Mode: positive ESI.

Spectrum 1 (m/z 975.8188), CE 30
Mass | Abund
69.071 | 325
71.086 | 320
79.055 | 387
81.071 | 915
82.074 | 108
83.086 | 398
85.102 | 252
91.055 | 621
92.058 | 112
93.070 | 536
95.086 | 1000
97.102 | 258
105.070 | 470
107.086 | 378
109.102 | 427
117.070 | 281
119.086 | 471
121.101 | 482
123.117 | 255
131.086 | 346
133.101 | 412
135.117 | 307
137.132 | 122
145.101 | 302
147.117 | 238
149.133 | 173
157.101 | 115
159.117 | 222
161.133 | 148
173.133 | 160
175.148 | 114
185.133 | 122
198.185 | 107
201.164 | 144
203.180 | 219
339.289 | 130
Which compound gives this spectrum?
Tentative composition C63H108NO6+. Eluted at 1666 s.

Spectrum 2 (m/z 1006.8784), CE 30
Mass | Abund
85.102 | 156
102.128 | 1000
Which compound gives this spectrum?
Tentative composition C65H116NO6+. Eluted at 1670 s.
Peak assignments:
- 85.102: C6H13+

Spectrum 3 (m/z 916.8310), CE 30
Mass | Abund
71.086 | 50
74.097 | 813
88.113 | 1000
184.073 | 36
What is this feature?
Tentative composition C58H110NO6+. Eluted at 1676 s.
Peak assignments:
- 71.086: C5H11+

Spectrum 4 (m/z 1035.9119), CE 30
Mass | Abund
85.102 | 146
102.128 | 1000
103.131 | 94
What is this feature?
Tentative composition C67H120NO6+. The selected precursor is its M+1 isotope peak. Eluted at 1683 s.

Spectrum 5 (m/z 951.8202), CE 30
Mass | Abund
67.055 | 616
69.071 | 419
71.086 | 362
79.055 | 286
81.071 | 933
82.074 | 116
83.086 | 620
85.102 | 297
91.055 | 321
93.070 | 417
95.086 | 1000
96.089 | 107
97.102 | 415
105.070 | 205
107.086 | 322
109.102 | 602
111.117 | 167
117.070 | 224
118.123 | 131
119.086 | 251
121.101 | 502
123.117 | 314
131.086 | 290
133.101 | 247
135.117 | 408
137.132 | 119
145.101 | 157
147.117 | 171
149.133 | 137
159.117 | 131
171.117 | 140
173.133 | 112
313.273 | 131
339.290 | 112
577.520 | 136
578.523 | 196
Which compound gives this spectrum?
Tentative composition C61H108NO6+. Eluted at 1687 s.

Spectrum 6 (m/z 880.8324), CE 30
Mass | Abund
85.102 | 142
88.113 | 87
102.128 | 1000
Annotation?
Tentative composition C55H110NO6+. Eluted at 1698 s.
Peak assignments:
- 85.102: C6H13+

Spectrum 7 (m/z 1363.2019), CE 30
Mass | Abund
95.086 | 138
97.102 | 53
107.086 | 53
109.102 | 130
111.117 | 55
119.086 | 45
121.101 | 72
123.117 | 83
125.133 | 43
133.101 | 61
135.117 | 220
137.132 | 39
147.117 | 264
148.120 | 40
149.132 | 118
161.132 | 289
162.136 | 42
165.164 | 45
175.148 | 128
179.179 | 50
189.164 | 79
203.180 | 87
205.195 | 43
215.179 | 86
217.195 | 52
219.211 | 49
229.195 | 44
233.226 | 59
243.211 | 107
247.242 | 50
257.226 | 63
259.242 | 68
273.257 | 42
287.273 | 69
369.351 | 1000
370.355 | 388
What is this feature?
Probably CE 20:4, C47H76O2, as [2M+NH4]+. This ion alone may not settle the call. Eluted at 1700 s.
Peak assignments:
- 95.086: C7H11+
- 97.102: C7H13+
- 107.086: C8H11+
- 109.102: C8H13+
- 111.117: C8H15+
- 119.086: C9H11+
- 121.101: C9H13+
- 123.117: C9H15+
- 125.133: C9H17+
- 133.101: C10H13+
- 135.117: C10H15+
- 147.117: C11H15+
- 149.132: C11H17+
- 161.132: C12H17+
- 165.164: C12H21+
- 175.148: C13H19+
- 179.179: C13H23+
- 189.164: C14H21+
- 203.180: C15H23+
- 205.195: C15H25+
- 215.179: C16H23+
- 217.195: C16H25+
- 219.211: C16H27+
- 229.195: C17H25+
- 233.226: C17H29+
- 243.211: C18H27+
- 247.242: C18H31+
- 257.226: C19H29+
- 259.242: C19H31+
- 273.257: C20H33+
- 287.273: C21H35+
- 369.351: C27H45+

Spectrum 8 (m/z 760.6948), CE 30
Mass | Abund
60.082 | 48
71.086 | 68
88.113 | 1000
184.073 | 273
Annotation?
Small ions: 88.113 C5H14N+, 71.086 C5H11+. Eluted at 1701 s.

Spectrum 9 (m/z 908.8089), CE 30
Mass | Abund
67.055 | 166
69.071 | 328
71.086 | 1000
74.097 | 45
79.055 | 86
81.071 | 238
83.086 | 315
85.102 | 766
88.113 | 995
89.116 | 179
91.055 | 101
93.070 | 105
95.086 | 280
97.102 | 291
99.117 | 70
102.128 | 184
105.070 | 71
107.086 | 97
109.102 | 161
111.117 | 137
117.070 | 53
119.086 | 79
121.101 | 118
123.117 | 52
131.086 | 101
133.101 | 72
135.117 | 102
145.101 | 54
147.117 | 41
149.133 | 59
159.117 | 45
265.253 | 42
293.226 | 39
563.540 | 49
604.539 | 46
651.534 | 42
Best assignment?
Tentative composition C59H106NO5+. This ion alone may not settle the call. Eluted at 1703 s.
Peak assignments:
- 67.055: C5H7+
- 69.071: C5H9+
- 71.086: C5H11+
- 74.097: C4H12N+
- 79.055: C6H7+
- 81.071: C6H9+
- 83.086: C6H11+
- 85.102: C6H13+
- 88.113: C5H14N+
- 91.055: C7H7+
- 93.070: C7H9+
- 95.086: C7H11+
- 97.102: C7H13+
- 99.117: C7H15+
- 102.128: C6H16N+
- 105.070: C8H9+
- 107.086: C8H11+
- 109.102: C8H13+
- 111.117: C8H15+
- 117.070: C9H9+
- 119.086: C9H11+
- 121.101: C9H13+
- 123.117: C9H15+
- 131.086: C10H11+
- 133.101: C10H13+
- 135.117: C10H15+
- 145.101: C11H13+
- 147.117: C11H15+
- 149.133: C11H17+
- 159.117: C12H15+
- 265.253: C18H33O+
- 563.540: C37H71O3+
- 651.534: C43H71O4+

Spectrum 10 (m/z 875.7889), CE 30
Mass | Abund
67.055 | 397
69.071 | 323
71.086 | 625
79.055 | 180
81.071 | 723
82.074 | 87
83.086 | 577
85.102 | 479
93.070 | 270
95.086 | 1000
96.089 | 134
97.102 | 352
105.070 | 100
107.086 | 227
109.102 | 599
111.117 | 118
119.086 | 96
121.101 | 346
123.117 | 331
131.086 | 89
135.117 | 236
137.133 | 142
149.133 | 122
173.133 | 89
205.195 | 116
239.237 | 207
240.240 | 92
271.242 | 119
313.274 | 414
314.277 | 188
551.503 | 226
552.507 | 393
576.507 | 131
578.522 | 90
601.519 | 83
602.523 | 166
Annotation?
Tentative composition C55H104NO6+. Eluted at 1703 s.

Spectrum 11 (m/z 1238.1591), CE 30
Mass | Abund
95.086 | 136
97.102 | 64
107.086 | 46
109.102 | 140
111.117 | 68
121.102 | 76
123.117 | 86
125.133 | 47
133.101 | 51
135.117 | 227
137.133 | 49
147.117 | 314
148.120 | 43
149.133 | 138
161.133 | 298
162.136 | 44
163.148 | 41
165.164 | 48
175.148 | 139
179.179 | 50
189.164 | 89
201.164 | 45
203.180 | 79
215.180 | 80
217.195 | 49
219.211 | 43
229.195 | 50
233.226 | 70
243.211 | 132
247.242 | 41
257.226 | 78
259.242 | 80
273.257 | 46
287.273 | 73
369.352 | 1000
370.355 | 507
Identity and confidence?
Small ions: 161.133 C12H17+, 149.133 C11H17+, 147.117 C11H15+, 135.117 C10H15+, 133.101 C10H13+, 123.117 C9H15+, 121.102 C9H13+, 111.117 C8H15+, 109.102 C8H13+, 97.102 C7H13+, 95.086 C7H11+. Eluted at 1709 s.

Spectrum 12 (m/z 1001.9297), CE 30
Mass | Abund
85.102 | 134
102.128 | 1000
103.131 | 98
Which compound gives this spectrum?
Tentative composition C64H122NO6+. The selected precursor is its M+1 isotope peak. Eluted at 1715 s.

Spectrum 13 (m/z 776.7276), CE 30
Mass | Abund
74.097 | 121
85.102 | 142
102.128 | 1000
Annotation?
Tentative composition C53H94NO2+. Eluted at 1715 s.
Peak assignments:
- 85.102: C6H13+

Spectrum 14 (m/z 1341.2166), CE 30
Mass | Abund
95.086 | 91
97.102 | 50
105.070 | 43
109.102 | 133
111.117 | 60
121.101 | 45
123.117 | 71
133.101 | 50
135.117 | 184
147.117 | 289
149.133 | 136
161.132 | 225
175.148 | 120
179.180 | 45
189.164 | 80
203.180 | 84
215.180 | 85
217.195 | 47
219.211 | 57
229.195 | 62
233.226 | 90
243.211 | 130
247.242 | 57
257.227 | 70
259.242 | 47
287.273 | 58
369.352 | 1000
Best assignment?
Small ions: 161.132 C12H17+, 149.133 C11H17+, 147.117 C11H15+, 135.117 C10H15+, 133.101 C10H13+, 123.117 C9H15+, 111.117 C8H15+, 109.102 C8H13+, 97.102 C7H13+, 95.086 C7H11+. Eluted at 1716 s.

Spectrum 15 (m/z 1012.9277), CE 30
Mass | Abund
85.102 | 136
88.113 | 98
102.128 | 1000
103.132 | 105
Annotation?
Tentative composition C65H122NO6+. Eluted at 1717 s.
Peak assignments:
- 85.102: C6H13+

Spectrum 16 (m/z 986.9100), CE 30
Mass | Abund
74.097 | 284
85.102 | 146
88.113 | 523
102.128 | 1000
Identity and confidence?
Tentative composition C63H120NO6+. Eluted at 1718 s.
Peak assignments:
- 85.102: C6H13+

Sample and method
Organism or sample type: Homo sapiens
Instrument: Thermo Q Exactive Orbitrap
Study design: Untargeted lipidomics of MiaPaCa-2 pancreatic cancer cells compared between control and cystine limitation stress adapted (CLSA) cells. The study asks how chronic cystine limitation reprograms lipid metabolism.
Strain: MiaPaCa-2
Extract: methanol/MTBE/water lipid extraction (upper MTBE phase)
Material: pancreatic cancer cells
Run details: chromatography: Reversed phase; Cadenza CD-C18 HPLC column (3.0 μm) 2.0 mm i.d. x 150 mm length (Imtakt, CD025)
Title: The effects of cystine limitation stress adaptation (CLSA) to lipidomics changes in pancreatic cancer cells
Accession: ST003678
